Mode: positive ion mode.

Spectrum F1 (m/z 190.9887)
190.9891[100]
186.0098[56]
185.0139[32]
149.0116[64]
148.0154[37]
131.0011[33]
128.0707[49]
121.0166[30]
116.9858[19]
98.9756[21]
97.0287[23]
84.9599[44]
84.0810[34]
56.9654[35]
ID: Tentative composition C6H4N2NaO2S+. Possibly formed in the source. Much of the strong signal is not assigned to this ion. Retention time: 0.2 min.

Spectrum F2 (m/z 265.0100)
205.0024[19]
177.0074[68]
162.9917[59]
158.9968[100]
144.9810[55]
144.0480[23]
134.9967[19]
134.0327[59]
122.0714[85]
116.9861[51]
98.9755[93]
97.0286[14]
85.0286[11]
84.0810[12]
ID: Low-mass fragments fit 97.0286 C5H5O2+, 85.0286 C4H5O2+. No confident formula. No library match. Retention time: 0.2 min.

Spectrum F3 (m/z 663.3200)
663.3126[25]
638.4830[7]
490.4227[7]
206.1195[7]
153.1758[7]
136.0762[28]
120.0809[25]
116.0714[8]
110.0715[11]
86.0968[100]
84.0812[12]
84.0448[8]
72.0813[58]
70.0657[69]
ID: Low-mass fragments fit 136.0762 C8H10NO+, 120.0809 C8H10N+, 86.0968 C5H12N+, 72.0813 C4H10N+, 70.0657 C4H8N+. No confident formula. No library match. Retention time: 3.5 min.

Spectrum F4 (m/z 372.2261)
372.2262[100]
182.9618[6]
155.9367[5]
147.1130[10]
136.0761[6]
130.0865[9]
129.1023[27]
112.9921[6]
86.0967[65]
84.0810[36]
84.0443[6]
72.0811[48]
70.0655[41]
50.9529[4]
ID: Low-mass fragments fit 147.1130 C6H15N2O2+, 86.0967 C5H12N+, 84.0810 C5H10N+, 72.0811 C4H10N+, 70.0655 C4H8N+. No confident formula. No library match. Retention time: 2.2 min.

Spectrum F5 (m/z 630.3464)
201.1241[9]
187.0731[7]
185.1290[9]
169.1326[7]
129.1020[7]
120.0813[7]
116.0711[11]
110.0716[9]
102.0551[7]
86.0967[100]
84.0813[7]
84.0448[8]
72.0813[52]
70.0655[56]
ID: Tentative composition C27H48N7O10+. This spectrum alone may not be enough to confirm it. Retention time: 3.0 min.

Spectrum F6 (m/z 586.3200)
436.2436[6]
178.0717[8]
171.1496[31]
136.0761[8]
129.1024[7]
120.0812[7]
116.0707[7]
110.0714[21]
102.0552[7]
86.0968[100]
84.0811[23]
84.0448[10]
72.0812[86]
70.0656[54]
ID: Tentative composition C25H44N7O9+. This spectrum alone may not be enough to confirm it. Retention time: 2.8 min.

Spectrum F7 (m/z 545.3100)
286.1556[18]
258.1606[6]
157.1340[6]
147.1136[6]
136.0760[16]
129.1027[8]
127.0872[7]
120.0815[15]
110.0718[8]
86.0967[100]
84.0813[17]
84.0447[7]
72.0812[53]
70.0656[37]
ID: Ion C27H41N6O6+, likely [M+H]+ of C27H40N6O6; structure open. Class: Polypeptides. This scan alone may not settle the call. Retention time: 3.1 min.

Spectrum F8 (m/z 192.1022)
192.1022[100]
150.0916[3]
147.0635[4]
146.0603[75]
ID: Losses from the precursor: C2H6O to 146.0603. Tentative composition C11H14NO2+. Retention time: 2.1 min.

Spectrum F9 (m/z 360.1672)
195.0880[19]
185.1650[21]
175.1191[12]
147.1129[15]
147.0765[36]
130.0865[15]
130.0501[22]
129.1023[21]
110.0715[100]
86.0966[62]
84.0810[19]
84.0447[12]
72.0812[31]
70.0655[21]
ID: Assigned ions: 147.0765 C5H11N2O3+, 130.0501 C5H8NO3+, 129.1023 C6H13N2O+, 110.0715 C5H8N3+, 86.0966 C5H12N+, 72.0812 C4H10N+. Tentative composition C17H22N5O4+. Retention time: 0.5 min.
Candidates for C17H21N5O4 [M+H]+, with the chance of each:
  0.17 NC(Cc1cnc[nH]1)C(=O)NCC(=O)NC(Cc1ccccc1)C(=O)O
  0.13 NCC(=O)NC(Cc1c[nH]cn1)C(=O)NC(Cc1ccccc1)C(=O)O
  0.70 something else

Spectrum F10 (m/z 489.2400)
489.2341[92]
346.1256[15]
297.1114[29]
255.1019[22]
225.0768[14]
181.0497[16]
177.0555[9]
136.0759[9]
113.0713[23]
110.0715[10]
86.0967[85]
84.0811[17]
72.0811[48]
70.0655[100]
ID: Low-mass fragments fit 113.0713 C5H9N2O+, 86.0967 C5H12N+, 84.0811 C5H10N+, 72.0811 C4H10N+, 70.0655 C4H8N+. No confident formula. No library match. Retention time: 2.8 min.

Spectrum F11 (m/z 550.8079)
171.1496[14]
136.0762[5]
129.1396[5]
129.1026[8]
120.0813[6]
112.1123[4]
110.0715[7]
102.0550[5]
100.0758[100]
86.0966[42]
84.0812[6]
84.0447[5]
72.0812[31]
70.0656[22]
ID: Low-mass fragments fit 171.1496 C9H19N2O+, 100.0758 C5H10NO+, 86.0966 C5H12N+, 72.0812 C4H10N+, 70.0656 C4H8N+. No confident formula. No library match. Retention time: 2.7 min.

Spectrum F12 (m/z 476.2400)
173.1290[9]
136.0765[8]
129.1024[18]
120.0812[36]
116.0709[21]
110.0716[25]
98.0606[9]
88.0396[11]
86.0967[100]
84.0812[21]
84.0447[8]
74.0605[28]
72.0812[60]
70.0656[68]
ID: Tentative composition C24H34N3O7+. This ion alone may not settle the call. Retention time: 2.8 min.

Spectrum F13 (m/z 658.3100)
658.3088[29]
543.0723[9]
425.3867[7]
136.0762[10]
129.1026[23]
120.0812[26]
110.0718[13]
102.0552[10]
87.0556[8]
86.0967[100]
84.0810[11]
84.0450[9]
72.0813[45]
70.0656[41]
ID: Low-mass fragments fit 129.1026 C6H13N2O+, 120.0812 C8H10N+, 86.0967 C5H12N+, 72.0813 C4H10N+, 70.0656 C4H8N+. No confident formula. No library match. Retention time: 3.7 min.

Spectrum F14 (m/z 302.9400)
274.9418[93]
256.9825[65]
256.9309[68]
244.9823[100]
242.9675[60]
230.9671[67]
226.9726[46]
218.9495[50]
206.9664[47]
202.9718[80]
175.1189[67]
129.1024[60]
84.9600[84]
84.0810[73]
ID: Reads as inorganic or metal-containing ion. Retention time: 0.2 min.

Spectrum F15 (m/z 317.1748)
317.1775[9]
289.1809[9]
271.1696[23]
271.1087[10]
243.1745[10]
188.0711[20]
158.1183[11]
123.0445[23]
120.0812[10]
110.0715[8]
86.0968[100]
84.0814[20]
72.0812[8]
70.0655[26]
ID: Losses from the precursor: CH2O2 to 271.1696. Low-mass fragments fit 158.1183 C8H16NO2+, 123.0445 C7H7O2+, 86.0968 C5H12N+, 84.0814 C5H10N+, 70.0655 C4H8N+. No confident formula. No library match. Retention time: 2.6 min.

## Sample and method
Organism or sample type: Mus musculus
Acquired on: Q Exactive
Extract: methanol-water (1:1)
Method: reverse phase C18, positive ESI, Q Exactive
Data set: ABX 3D Mouse Plates 1-16
Accession: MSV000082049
